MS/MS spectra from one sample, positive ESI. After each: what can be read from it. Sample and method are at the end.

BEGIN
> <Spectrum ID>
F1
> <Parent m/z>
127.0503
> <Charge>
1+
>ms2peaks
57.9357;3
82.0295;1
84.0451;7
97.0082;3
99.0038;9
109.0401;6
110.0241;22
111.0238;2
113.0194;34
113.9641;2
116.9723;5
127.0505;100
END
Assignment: Likely formula C5H6N2O2 ([M+H]+, ion C5H7N2O2+).

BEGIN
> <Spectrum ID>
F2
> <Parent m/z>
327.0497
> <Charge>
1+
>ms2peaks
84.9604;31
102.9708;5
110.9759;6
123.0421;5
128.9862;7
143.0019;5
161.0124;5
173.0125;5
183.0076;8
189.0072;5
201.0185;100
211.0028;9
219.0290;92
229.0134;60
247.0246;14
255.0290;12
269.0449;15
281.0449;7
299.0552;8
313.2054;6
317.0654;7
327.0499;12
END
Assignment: Likely metal adduct ion. Estimated probability 0.68.

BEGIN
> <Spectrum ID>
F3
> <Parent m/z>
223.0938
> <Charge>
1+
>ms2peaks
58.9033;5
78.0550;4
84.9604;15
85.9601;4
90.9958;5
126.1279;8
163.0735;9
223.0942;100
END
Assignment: Ion formula probably C10H16NaO4+. This scan alone may not settle the call.

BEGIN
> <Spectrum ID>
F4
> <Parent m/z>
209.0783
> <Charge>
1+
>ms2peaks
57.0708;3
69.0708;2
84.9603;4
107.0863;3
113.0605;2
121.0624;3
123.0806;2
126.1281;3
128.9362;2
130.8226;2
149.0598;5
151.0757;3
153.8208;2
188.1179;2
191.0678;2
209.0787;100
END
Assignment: Ion formula probably C9H14NaO4+. Estimated probability 0.53.
Fragment ions: 57.0708 = C4H9+ | 69.0708 = C5H9+ | 107.0863 = C8H11+ | 113.0605 = C6H9O2+ | 121.0624 = C6H10NaO+ | 123.0806 = C8H11O+ | 149.0598 = C9H9O2+ | 151.0757 = C9H11O2+ | 191.0678 = C9H12NaO3+ | 209.0787 = precursor

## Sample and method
Instrument: Q Exactive
Preparation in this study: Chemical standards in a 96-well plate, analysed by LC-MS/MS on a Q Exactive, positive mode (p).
Method: Q Exactive, positive mode, LC-MS/MS
Run type: standard
Study: MSMS-Chooser - GNPS00006
Tags: GNPS, Chemical Standards, MSMS-Chooser
